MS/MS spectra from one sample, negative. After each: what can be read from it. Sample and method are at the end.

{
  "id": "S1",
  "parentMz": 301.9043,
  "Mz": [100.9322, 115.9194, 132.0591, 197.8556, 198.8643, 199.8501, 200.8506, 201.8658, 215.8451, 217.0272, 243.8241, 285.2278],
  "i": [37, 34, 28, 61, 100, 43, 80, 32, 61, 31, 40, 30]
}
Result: Likely inorganic or metal-containing ion. Estimated probability 0.80. Retention time: 299 s. Energy setting: 21.5.

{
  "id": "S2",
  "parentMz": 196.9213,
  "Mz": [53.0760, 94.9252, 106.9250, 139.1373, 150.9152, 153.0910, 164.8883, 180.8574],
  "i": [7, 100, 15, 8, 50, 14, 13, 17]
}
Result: Likely inorganic or metal-containing ion. Estimated probability 0.80. Retention time: 299 s. Energy setting: 21.5.

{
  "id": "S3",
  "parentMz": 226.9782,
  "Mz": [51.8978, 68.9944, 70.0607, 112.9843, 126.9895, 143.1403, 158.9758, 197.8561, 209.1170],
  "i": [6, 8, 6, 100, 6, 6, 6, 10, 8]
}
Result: Likely inorganic or metal-containing ion. A better scan would help confirm this. Estimated probability 0.78. Retention time: 299 s. Energy setting: 21.5.

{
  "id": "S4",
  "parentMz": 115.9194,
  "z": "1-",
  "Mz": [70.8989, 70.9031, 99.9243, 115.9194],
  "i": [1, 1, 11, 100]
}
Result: Likely inorganic or metal-containing ion. A better scan would help confirm this. Estimated probability 0.78. Retention time: 300 s. Energy setting: 21.5.

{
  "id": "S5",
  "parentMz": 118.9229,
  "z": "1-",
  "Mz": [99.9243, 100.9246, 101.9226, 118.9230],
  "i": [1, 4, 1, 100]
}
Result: Likely inorganic or metal-containing ion. Estimated probability 0.80. Retention time: 300 s. Energy setting: 21.5.

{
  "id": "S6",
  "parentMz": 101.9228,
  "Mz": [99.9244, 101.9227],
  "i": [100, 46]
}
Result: Likely inorganic or metal-containing ion. A better scan would help confirm this. Estimated probability 0.78. The spectrum may be mixed. Retention time: 300 s. Energy setting: 21.5.

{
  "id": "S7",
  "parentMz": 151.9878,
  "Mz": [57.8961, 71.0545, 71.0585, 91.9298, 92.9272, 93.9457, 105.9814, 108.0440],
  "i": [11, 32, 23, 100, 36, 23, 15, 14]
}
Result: Likely inorganic or metal-containing ion. Estimated probability 0.80. Retention time: 301 s. Energy setting: 21.5.

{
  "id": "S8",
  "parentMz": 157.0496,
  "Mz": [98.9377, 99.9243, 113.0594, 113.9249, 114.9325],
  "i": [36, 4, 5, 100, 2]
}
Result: Likely inorganic or metal-containing ion. Estimated probability 0.80. The spectrum may be mixed. Retention time: 301 s. Energy setting: 21.5.

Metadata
Sample origin: Solanum lycopersicum
Instrument: Thermo Q Exactive Plus Orbitrap
Preparation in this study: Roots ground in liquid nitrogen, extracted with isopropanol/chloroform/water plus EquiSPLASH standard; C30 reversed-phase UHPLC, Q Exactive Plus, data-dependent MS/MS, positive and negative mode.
Method: C30 reversed phase, negative mode
Extract: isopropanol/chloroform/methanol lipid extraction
Strain: Moneymaker
Material: roots
Treatment: hypoxia (48 h waterlogging)
Data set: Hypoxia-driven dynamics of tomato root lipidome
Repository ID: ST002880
